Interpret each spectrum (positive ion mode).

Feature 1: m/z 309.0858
79.0522 (1) / 95.0820 (1) / 105.0674 (1) / 107.0820 (1) / 108.0429 (2) / 121.0994 (2) / 156.0100 (3) / 156.0750 (6) / 180.0797 (2) / 181.0819 (1) / 193.0708 (2) / 205.0742 (6) C14H9N2+ / 206.0817 (23) / 207.0862 (12) / 208.0734 (2) / 217.0734 (3) / 221.0688 (2) / 232.0603 (3) / 233.0706 (2) / 234.0773 (3) / 235.0840 (10) C15H11N2O+ / 236.0866 (2) / 250.0864 (1) / 263.0796 (100) C16H11N2O2+ / 264.0840 (17) / 281.0912 (8) C16H13N2O3+ / 291.0756 (3) / 309.0848 (4) precursor
Annotation: Likely Flazin, O=C(O)c1cc2c([nH]c3ccccc32)c(-c2ccc(CO)o2)n1 (C17H12N2O4, [M+H]+). Confidence 0.81. Retention 3.6 min.
Possible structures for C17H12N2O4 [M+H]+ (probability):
Flazin, O=C(O)c1cc2c([nH]c3ccccc32)c(-c2ccc(CO)o2)n1, p=0.81
other, p=0.19

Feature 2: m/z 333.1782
101.0581 (13) C5H9O2+ / 109.0995 (10) C8H13+ / 119.0841 (31) C9H11+ / 120.0786 (10) / 123.0405 (10) / 133.0630 (22) C9H9O+ / 146.0942 (10) C10H12N+ / 158.1168 (21) C8H16NO2+ / 159.1124 (10) C7H15N2O2+ / 162.0894 (11) C10H12NO+ / 176.1051 (16) C11H14NO+ / 210.1096 (15) C11H16NO3+ / 213.1032 (10) / 232.1098 (100) C17H14N+ / 233.1150 (22) / 243.1465 (26) C15H19N2O+ / 245.1266 (28) C14H17N2O2+ / 246.2173 (18) / 257.1266 (15) C15H17N2O2+ / 257.1634 (59) C16H21N2O+ / 260.1514 (10) / 272.1950 (11) / 274.2119 (52) / 287.1374 (12) C16H19N2O3+ / 292.2267 (32) / 301.1512 (15) C17H21N2O3+ / 302.1608 (29) / 303.1629 (10)
Annotation: Likely formula C18H24N2O4 ([M+H]+, ion C18H25N2O4+). A better scan would help confirm this. Confidence 0.82. Retention 3.8 min.

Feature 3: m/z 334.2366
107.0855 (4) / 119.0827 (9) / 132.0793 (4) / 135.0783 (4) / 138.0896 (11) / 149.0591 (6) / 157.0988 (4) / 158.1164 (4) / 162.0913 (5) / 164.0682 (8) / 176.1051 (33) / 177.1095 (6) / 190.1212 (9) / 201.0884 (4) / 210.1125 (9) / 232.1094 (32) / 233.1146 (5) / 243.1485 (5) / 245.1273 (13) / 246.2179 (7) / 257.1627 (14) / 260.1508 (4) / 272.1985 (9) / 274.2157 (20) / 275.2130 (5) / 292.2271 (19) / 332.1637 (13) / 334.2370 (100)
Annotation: Tentative composition C20H32NO3+. Retention 3.8 min.

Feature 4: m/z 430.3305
81.0687 (3) C6H9+ / 97.0997 (3) C7H13+ / 100.0733 (4) C5H10NO+ / 101.0582 (3) C5H9O2+ / 118.0836 (3) C5H12NO2+ / 125.0945 (6) C8H13O+ / 126.0895 (2) C7H12NO+ / 128.0679 (20) C6H10NO2+ / 129.0719 (3) / 130.0616 (3) / 159.1168 (3) / 161.1284 (7) / 168.1004 (6) C9H14NO2+ / 171.0986 (4) C9H15O3+ / 180.0999 (14) C10H14NO2+ / 193.1204 (8) C12H17O2+ / 204.1026 (5) / 228.1033 (4) / 242.1182 (3) / 244.1356 (5) / 255.2086 (3) C19H27+ / 273.2191 (3) C19H29O+ / 293.2075 (5) C18H29O3+ / 412.3136 (4) C27H42NO2+ / 414.2230 (4) / 428.2425 (3) / 428.3103 (5) / 430.3314 (100) precursor
Annotation: Tentative composition C27H44NO3+. Confidence 0.54. Retention 3.7 min.

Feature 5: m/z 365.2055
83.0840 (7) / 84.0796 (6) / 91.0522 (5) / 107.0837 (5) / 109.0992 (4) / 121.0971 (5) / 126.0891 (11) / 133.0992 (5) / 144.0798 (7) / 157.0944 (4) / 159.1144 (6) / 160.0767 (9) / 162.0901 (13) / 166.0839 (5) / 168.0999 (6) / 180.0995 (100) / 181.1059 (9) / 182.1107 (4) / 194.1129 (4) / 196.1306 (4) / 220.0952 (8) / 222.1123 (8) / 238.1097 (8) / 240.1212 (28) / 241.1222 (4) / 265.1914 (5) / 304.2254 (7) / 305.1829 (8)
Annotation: Small ions: 144.0798 C10H10N+, 84.0796 C5H10N+, 83.0840 C6H11+. Tentative formulas, best first: C19H29N2O5+ (score 0.23, explains 87%). Retention 3.7 min.

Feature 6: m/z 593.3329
126.0889 (2) / 166.0838 (2) / 180.1000 (4) / 271.1428 (1) / 285.1582 (1) / 301.1531 (2) / 303.1685 (1) / 325.1538 (1) / 343.1643 (70) / 344.1715 (100) C22H22N3O+ / 345.1774 (45) / 346.1811 (8) / 347.1829 (1) / 466.2336 (6) C31H32NO3+ / 467.2383 (3) / 468.2490 (48) / 469.2540 (30) C28H37O6+ / 470.2634 (37) / 471.2668 (10) / 472.2689 (1) / 563.3236 (2) / 591.3174 (13) / 593.3333 (65) precursor
Annotation: Likely formula C33H44N4O6 ([M+H]+, ion C33H45N4O6+). Likely class: Tetrapyrroles and derivatives. Confidence 0.88. Retention 3.6 min.
Possible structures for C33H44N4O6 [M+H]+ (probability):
CCC1=C(C)C(=O)NC1CC1=NC(=Cc2[nH]c(CC3NC(=O)C(CC)C3C)c(C)c2CCC(=O)O)C(CCC(=O)O)=C1C (in silico), p=0.12
CCC=C(C)C(Cc1[nH]c(C=C2N=C(CC3NC(=O)C(C)=C3CC)C(C)=C2CCC(=O)O)c(CCC(=O)O)c1C)NC=O, p=0.04
other, p=0.84

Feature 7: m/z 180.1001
91.0511 (3) / 104.0480 (3) / 106.0623 (23) C7H8N+ / 107.0692 (10) / 120.0783 (100) / 121.0854 (77) / 122.0891 (4) / 134.0941 (3) / 138.0888 (2) / 162.0872 (10) / 180.0999 (35) precursor
Annotation: Likely formula C10H13NO2 ([M+H]+, ion C10H14NO2+). Likely class: Pyridines and derivatives. Confidence 0.81. Retention 3.7 min.

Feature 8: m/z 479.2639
99.0417 (96) C5H7O2+ / 119.0834 (34) C9H11+ / 147.1140 (28) C11H15+ / 159.1141 (28) C12H15+ / 171.1149 (28) C13H15+ / 175.1095 (24) C12H15O+ / 180.1001 (84) / 183.1147 (28) C14H15+ / 187.1092 (25) C13H15O+ / 197.1309 (26) C15H17+ / 205.1208 (27) C13H17O2+ / 207.1329 (26) / 225.1255 (40) C16H17O+ / 247.1678 (100) C16H23O2+ / 260.1273 (38) / 267.1357 (24) / 269.1516 (34) C18H21O2+ / 283.1672 (28) C19H23O2+ / 323.1659 (36) C14H27O8+ / 331.1647 (24) C23H23O2+ / 345.2043 (25) C21H29O4+ / 383.2221 (30) / 401.2325 (26) / 407.2211 (32) C26H31O4+ / 425.2313 (46) C26H33O5+ / 433.2591 (26) / 443.2438 (34) / 461.2524 (50) C26H37O7+
Annotation: Likely formula C26H38O8 ([M+H]+, ion C26H39O8+). Confidence 0.82. Retention 3.8 min.
Possible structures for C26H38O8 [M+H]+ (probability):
C=C1CC2C(C)(CCC(=O)O)C(C(C)(C)O)CCC2(C)C2C(=O)OC(C)(C(=O)OC)C(=O)C12C, p=0.19
C=C1CC2C(C)(CCC(=O)O)C(C(C)(C)O)CCC2(C)C2(C(=O)OC)C(=O)C(C)(O)C(=O)C12C, p=0.04
other, p=0.77

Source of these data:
Organism: Homo sapiens
Instrument: maXis
Study design: NIST research grade test materials of homogenized human fecal material from vegan and omnivore donors, in lyophilized and aqueous forms, were analysed by LC-MS in positive mode. Each sample was run in triplicate injections alongside blanks and pooled QC mixes.
Material: homogenized human fecal material
Method: positive polarity, maXis Q-TOF
Data set: NIST Human Fecal Material Standards Positive Polarity Q-TOF
